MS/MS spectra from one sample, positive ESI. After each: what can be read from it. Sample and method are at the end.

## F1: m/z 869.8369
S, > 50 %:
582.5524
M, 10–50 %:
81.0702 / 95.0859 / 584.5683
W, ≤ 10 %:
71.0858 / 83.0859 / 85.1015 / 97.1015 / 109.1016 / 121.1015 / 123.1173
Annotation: Low-mass fragments fit 109.1016 C8H13+, 97.1015 C7H13+, 95.0859 C7H11+, 85.1015 C6H13+, 83.0859 C6H11+, 81.0702 C6H9+, 71.0858 C5H11+. RT 669 s. Energy setting: 30.

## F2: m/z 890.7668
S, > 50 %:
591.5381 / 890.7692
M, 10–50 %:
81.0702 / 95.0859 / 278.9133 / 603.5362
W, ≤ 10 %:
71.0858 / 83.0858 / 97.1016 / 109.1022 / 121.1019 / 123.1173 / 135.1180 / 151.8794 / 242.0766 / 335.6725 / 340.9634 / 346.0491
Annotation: Low-mass fragments fit 121.1019 C9H13+, 97.1016 C7H13+, 95.0859 C7H11+, 83.0858 C6H11+, 81.0702 C6H9+. RT 669 s. Energy setting: 30.

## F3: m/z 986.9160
S, > 50 %:
102.1281
W, ≤ 10 %:
85.1015 [C6H13+]
Annotation: Best ion formula, uncertain: C63H120NO6+. Likely class: Glycerolipids. Confidence 0.83. RT 661 s. Energy setting: 30.

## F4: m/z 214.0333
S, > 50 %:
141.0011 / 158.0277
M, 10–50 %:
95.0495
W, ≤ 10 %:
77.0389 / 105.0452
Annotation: No annotation. The spectrum may be mixed. RT 681 s. Energy setting: 30.

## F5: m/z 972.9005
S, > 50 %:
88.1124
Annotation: Best ion formula, uncertain: C62H118NO6+. Confidence 0.78. RT 663 s. Energy setting: 30.

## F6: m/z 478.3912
S, > 50 %:
88.1124 [C5H14N+]
Annotation: Best ion formula, uncertain: C29H52NO4+. Confidence 0.81. RT 677 s. Energy setting: 30.

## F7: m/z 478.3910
S, > 50 %:
88.1124 [C5H14N+]
Annotation: Best ion formula, uncertain: C29H52NO4+. Confidence 0.81. RT 667 s. Energy setting: 30.

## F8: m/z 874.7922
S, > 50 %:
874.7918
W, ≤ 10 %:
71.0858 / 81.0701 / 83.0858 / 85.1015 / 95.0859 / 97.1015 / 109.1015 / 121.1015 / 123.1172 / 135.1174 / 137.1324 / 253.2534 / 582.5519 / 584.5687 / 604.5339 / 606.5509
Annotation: Low-mass fragments fit 135.1174 C10H15+, 123.1172 C9H15+, 121.1015 C9H13+, 109.1015 C8H13+, 97.1015 C7H13+, 95.0859 C7H11+, 85.1015 C6H13+, 83.0858 C6H11+, 81.0701 C6H9+, 71.0858 C5H11+. RT 668 s. Energy setting: 30.

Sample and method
Acquired on: Thermo Q Exactive Plus Orbitrap
Study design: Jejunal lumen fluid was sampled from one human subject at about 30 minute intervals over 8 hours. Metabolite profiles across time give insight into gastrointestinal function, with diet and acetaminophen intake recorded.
Run details: run type: pooled QC; method: CSH, positive mode; material: Jejunum
Project: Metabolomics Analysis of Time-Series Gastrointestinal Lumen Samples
